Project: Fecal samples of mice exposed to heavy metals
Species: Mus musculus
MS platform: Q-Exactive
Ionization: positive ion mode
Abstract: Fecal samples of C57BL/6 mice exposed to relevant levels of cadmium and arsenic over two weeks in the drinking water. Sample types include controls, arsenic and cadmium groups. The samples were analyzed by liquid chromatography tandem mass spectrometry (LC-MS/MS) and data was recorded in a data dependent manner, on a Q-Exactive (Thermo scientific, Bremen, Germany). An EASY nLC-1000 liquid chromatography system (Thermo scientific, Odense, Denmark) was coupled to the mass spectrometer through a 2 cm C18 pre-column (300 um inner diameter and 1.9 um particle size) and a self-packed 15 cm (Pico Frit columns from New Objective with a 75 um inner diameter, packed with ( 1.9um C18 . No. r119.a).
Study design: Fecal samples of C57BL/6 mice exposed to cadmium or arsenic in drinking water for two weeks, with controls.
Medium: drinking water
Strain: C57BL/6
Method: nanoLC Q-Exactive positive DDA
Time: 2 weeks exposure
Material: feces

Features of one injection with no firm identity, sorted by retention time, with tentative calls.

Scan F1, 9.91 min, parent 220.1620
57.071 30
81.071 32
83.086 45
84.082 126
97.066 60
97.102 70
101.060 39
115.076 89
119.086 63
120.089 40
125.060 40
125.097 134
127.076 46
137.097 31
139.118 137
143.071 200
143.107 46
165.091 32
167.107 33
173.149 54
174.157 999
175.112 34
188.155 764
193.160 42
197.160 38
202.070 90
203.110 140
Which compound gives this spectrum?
Neutral losses: CH2O2 to 174.157.

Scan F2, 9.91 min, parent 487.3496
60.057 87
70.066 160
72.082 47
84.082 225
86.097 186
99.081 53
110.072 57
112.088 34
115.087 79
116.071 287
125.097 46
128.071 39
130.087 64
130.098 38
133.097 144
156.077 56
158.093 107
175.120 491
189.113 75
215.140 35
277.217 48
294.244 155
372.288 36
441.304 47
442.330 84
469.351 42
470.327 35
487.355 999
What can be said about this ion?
Neutral losses: CH3NO to 442.330. Ranked ion formulas (unconfirmed): C24H47N4O6+ 0.63. If C24H47N4O6+: fragment formulas: 175.120 C6H15N4O2+, 116.071 C5H10NO2+, 86.097 C5H12N+, 84.082 C5H10N+.

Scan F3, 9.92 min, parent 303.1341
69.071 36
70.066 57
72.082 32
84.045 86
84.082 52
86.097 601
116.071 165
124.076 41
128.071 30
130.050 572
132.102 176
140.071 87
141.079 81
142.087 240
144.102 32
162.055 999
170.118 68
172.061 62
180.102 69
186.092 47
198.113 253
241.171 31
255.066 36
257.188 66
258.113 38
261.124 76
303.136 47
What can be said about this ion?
Composition C16H19N2O4+; not identified further. A better scan would help confirm this.

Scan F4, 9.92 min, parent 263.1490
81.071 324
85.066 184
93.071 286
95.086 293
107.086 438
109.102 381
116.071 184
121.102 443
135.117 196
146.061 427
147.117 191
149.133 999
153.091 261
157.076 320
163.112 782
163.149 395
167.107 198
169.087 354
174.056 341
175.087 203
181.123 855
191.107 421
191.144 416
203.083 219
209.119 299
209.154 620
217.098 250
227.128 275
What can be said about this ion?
Neutral losses: 2 H2O to 227.128, 3 H2O to 209.119. By mass alone: 157.076 C10H9N2+, 109.102 C8H13+, 107.086 C8H11+, 95.086 C7H11+, 81.071 C6H9+.

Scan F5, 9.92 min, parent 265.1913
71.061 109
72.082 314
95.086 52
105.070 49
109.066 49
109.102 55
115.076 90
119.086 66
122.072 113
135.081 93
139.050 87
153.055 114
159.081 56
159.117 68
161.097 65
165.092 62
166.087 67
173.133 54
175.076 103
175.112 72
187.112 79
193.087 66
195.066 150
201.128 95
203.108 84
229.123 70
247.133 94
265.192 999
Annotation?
Peaks explained: 201.128 C14H17O+, 72.082 C4H10N+, 71.061 C3H7N2+. Tentative composition C15H25N2O2+.

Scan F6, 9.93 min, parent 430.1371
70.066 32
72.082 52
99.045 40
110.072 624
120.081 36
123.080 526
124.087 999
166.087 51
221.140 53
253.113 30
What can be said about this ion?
Tentative composition C16H24N5O7S+. A better scan would help confirm this.
Candidates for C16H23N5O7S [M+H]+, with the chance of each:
CSCC1OC(n2cnc3c(NC4OC(CO)C(O)C4O)ncnc32)C(O)C1O (in silico), p=0.11
none of these, p=0.89

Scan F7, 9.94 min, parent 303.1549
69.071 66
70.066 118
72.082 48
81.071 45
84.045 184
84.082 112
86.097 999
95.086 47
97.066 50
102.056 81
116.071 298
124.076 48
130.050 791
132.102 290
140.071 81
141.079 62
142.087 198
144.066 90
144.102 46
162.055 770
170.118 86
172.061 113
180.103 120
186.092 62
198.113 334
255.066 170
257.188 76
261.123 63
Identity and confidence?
Tentative composition C13H23N2O6+. The call may need more than this one scan.

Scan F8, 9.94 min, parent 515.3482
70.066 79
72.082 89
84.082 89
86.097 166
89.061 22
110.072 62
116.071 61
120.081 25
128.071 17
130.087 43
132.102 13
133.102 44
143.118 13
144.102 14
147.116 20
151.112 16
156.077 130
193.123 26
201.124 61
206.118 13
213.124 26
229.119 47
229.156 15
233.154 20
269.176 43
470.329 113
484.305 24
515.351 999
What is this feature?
Neutral losses: CH3NO to 470.329. By mass alone: 156.077 C6H10N3O2+, 86.097 C5H12N+, 84.082 C5H10N+, 72.082 C4H10N+, 70.066 C4H8N+. Possible markers: 86.097 (leucine or isoleucine immonium), 84.082 (lysine or pipecolate immonium), 70.066 (proline immonium).

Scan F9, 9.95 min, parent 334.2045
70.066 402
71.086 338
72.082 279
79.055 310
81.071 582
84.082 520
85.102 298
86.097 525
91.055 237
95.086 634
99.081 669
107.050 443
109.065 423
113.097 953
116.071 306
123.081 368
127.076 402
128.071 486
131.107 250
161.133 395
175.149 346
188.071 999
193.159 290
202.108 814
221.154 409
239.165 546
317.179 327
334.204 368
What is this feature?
Neutral losses: NH3 to 317.179. Fragments: 202.108 C9H16NO4+, 188.071 C11H10NO2+, 113.097 C7H13O+. Tentative composition C19H28NO4+.

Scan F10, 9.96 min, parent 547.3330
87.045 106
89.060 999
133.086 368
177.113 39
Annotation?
Assigned ions: 133.086 C6H13O3+, 89.060 C4H9O2+, 87.045 C4H7O2+. [M+H]+ of C24H50O13, probably dodecaethylene glycol, OCCOCCOCCOCCOCCOCCOCCOCCOCCOCCOCCOCCO. Class: Organooxygen compounds.
Candidates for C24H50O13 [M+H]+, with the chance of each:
dodecaethylene glycol, OCCOCCOCCOCCOCCOCCOCCOCCOCCOCCOCCOCCO, p=0.84
none of these, p=0.16

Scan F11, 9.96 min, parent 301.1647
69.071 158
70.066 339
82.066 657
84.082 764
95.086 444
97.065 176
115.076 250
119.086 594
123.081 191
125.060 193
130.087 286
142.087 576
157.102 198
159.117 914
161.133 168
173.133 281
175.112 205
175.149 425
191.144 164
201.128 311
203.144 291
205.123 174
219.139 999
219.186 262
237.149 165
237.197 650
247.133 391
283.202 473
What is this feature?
Neutral losses: 3 H2O to 247.133, CH2O2 + H2O to 237.149. By mass alone: 119.086 C9H11+, 95.086 C7H11+, 84.082 C5H10N+, 82.066 C5H8N+, 70.066 C4H8N+. Possible markers: 84.082 (lysine or pipecolate immonium), 70.066 (proline immonium).

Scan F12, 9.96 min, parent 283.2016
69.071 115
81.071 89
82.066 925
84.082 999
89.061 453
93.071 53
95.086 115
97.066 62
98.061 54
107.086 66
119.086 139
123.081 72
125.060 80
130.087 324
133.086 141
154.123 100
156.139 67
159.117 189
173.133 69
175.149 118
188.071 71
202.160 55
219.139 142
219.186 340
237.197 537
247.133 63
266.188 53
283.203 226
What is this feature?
Neutral losses: CH2O2 to 237.197, CH2O2 + H2O to 219.186. Composition C15H27N2O3+; not identified further. Class: Carboxylic acids and derivatives. A better scan would help confirm this.

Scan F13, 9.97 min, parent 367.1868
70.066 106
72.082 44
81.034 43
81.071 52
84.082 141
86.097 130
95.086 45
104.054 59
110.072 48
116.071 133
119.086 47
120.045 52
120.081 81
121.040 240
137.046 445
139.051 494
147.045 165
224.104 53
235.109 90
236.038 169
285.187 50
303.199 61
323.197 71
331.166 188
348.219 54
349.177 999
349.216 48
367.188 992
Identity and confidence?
Neutral losses: H2O to 349.177, 2 H2O to 331.166. Tentative composition C18H27N2O6+.

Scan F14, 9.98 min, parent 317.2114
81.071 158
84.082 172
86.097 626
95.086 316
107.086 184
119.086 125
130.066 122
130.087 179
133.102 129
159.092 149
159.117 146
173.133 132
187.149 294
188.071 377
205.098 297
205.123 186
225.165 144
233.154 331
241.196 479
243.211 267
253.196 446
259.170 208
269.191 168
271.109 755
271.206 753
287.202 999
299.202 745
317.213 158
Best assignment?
Neutral losses: H2O to 299.202, CH2O to 287.202, CH2O2 to 271.206, CH2O2 + H2O to 253.196. By mass alone: 107.086 C8H11+, 95.086 C7H11+, 86.097 C5H12N+, 84.082 C5H10N+, 81.071 C6H9+. Possible markers: 86.097 (leucine or isoleucine immonium), 84.082 (lysine or pipecolate immonium).

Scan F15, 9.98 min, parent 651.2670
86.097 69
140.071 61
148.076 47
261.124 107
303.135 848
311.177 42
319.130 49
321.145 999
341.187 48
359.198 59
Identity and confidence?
Fragments: 359.198 C20H27N2O4+, 321.145 C16H21N2O5+, 303.135 C16H19N2O4+, 261.124 C14H17N2O3+, 140.071 C7H10NO2+, 86.097 C5H12N+. Tentative composition C33H39N4O10+.
